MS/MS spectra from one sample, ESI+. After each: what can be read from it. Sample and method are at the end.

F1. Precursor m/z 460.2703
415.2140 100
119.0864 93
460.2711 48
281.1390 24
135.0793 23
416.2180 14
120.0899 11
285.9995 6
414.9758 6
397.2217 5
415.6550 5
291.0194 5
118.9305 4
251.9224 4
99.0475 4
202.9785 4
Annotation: Mass differences fit C2H7N to 415.2140. No confident formula. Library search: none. Eluted at 3.3 min.

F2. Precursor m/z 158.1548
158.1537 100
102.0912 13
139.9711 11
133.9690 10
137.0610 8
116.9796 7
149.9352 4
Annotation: Ion formula probably C9H20NO+. Eluted at 2.9 min.

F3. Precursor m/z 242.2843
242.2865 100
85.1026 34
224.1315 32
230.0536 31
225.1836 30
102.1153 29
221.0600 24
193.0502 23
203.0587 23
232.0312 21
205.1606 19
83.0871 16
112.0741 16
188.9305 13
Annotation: The ion is C16H36N+. Much of the strong signal is not assigned to this ion. Eluted at 3.0 min.

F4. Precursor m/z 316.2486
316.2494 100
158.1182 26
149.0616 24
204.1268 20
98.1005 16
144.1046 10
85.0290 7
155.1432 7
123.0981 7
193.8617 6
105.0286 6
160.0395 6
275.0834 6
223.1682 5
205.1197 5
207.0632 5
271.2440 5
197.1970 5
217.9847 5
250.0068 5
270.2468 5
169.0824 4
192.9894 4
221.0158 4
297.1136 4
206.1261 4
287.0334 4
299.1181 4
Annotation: The ion is C17H34NO4+. Eluted at 2.8 min.

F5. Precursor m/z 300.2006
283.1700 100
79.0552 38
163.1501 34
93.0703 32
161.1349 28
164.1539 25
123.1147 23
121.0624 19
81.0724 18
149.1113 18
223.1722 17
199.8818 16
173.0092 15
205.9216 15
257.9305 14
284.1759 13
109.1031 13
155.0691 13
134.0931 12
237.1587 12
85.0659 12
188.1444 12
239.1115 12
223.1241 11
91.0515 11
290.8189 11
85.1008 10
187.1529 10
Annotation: No confident formula. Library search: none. Eluted at 2.8 min.

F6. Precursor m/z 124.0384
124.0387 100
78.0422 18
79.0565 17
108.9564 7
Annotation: Ion formula probably C6H6NO2+. A better scan would help confirm this. Eluted at 2.3 min.

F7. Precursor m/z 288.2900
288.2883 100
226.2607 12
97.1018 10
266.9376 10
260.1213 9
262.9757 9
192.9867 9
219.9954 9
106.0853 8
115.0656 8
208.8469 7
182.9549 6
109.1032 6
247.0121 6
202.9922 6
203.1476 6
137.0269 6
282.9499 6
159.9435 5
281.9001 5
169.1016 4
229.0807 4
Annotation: The ion is C17H38NO2+. A better scan would help confirm this. Eluted at 3.2 min.

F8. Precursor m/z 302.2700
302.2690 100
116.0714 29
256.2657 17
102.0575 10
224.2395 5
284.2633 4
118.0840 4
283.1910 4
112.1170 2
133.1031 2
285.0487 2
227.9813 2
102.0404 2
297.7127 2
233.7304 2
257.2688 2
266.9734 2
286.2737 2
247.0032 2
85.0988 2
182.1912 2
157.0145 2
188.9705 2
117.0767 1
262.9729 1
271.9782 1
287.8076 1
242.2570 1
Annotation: Likely formula C17H35NO3 ([M+H]+, ion C17H36NO3+). (p = 0.81). Eluted at 3.2 min.
Peaks: 116.0714 = C5H10NO2+ | 182.1912 = C12H24N+ | 224.2395 = C15H30N+ | 256.2657 = C16H34NO+ | 302.2690 = precursor

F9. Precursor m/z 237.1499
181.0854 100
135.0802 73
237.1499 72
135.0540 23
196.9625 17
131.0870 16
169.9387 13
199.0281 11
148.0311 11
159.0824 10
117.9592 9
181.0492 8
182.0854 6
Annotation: Ion formula probably C14H21O3+. (p = 0.61). Eluted at 2.8 min.
Peaks: 131.0870 = C10H11+ | 135.0802 = C9H11O+ | 181.0854 = C10H13O3+ | 237.1499 = precursor

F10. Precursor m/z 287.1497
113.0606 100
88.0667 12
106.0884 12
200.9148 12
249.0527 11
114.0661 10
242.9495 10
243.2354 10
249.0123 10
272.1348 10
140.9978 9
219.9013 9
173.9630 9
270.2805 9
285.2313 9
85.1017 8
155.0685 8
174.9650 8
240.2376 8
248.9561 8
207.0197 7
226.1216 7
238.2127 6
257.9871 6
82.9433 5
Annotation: Ion formula probably C14H23O6+. (p = 0.58). Eluted at 3.0 min.
Peaks: 85.1017 = C6H13+ | 113.0606 = C6H9O2+
Ranked candidates for C14H22O6 [M+H]+: C=C(C)C(=O)OCCOCCOCCOC(=O)C(=C)C (0.38) | not listed (0.62)

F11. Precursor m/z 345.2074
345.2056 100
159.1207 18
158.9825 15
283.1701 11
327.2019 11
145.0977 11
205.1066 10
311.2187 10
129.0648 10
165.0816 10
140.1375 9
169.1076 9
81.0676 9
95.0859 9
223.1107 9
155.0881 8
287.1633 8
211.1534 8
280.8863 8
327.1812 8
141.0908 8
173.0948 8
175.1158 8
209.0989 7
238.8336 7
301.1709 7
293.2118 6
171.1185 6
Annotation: Ion formula probably C21H29O4+. Eluted at 2.6 min.

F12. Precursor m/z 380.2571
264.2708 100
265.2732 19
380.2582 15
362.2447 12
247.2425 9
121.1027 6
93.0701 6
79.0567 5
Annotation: Likely the lipid SPBP 18:1;O2 (C18H38NO5P, [M+H]+). Much of the strong signal is not assigned to this ion. Eluted at 3.4 min.

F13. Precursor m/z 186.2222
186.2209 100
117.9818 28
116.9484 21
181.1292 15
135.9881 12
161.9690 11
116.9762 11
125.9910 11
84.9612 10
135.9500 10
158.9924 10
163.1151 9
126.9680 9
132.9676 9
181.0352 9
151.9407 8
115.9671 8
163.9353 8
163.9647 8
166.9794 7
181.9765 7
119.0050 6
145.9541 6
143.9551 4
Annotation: Ion formula probably C12H28N+. Much of the strong signal is not assigned to this ion. Eluted at 3.0 min.

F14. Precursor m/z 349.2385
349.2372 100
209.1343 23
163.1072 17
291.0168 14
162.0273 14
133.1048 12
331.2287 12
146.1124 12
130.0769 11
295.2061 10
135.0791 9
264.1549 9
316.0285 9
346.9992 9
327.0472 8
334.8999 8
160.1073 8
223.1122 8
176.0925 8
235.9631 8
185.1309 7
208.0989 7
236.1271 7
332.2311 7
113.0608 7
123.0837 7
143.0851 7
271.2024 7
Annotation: Ion formula probably C21H33O4+. Eluted at 2.4 min.

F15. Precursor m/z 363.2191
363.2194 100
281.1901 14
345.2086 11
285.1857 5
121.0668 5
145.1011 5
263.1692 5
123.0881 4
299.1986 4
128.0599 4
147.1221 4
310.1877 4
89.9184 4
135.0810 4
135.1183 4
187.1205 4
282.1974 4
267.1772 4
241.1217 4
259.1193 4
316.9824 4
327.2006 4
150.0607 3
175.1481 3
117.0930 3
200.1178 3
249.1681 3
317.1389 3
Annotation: Ion formula probably C21H31O5+. Eluted at 2.5 min.

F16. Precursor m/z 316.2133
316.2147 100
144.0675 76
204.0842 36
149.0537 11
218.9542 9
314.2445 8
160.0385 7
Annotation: The ion is C16H30NO5+. A better scan would help confirm this. Much of the strong signal is not assigned to this ion. Eluted at 2.5 min.

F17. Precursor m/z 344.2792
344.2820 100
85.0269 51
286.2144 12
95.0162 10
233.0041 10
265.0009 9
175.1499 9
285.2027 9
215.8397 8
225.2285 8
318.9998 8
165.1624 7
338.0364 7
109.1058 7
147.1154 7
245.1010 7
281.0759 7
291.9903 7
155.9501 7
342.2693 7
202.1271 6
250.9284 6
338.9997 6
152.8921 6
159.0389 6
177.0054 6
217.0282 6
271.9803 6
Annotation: Ion formula probably C19H38NO4+. Eluted at 3.1 min.

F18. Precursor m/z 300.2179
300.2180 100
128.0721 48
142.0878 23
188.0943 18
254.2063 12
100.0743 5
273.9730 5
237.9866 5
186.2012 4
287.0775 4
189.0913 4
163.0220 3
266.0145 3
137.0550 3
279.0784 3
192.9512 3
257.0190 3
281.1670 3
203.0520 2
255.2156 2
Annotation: Likely formula C16H29NO4 ([M+H]+, ion C16H30NO4+). A better scan would help confirm this. (p = 0.78). Eluted at 2.6 min.
Peaks: 128.0721 = C6H10NO2+ | 142.0878 = C7H12NO2+ | 300.2180 = precursor

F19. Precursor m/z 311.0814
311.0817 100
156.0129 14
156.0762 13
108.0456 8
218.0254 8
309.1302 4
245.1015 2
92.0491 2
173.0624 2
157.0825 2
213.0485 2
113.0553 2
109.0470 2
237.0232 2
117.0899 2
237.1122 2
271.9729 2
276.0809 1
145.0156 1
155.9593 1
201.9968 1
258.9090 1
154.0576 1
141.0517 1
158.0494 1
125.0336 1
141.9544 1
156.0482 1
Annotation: [M+H]+ of C12H14N4O4S; best candidate, uncertain: Sulfadimethoxine, COc1cc(NS(=O)(=O)c2ccc(N)cc2)nc(OC)n1. Class: Benzene and substituted derivatives. (p = 0.58). Eluted at 2.4 min.
Peaks: 92.0491 = C6H6N+ | 108.0456 = C6H6NO+ | 125.0336 = C5H5N2O2+ | 156.0129 = C6H6NO2S+ | 156.0482 = C7H10NOS+ | 156.0762 = C6H10N3O2+ | 311.0817 = precursor
Ranked candidates for C12H14N4O4S [M+H]+: Sulfadimethoxine, COc1cc(NS(=O)(=O)c2ccc(N)cc2)nc(OC)n1 (0.58) | sulphamoprine, COc1cc(OC)nc(NS(=O)(=O)c2ccc(N)cc2)n1 (0.13) | Sulfadoxine, COc1ncnc(NS(=O)(=O)c2ccc(N)cc2)c1OC (0.10) | not listed (0.19)

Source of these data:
Organism or sample type: Mus musculus
Instrument: Bruker impact HD (Q-TOF)
This injection: material: serum; time: embryonic day 17.5
Title: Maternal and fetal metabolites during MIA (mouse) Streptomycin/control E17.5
